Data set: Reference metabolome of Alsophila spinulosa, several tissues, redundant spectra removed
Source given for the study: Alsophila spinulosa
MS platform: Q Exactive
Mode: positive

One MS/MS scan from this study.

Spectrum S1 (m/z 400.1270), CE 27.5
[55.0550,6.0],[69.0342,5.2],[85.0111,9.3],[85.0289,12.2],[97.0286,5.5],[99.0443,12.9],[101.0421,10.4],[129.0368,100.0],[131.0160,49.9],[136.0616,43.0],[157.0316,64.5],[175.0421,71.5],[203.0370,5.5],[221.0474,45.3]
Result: Candidate ion formulas, none certain: C14H26NO10S+, score 0.82. If C14H26NO10S+: fragment formulas: 221.0474 C8H13O5S+, 203.0370 C8H11O4S+, 175.0421 C7H11O3S+, 157.0316 C7H9O2S+, 131.0160 C5H7O2S+, 129.0368 C6H9OS+, 101.0421 C5H9S+, 99.0443 C5H7O2+, 97.0286 C5H5O2+, 85.0289 C4H5O2+, 85.0111 C4H5S+, 69.0342 C4H5O+, 55.0550 C4H7+.
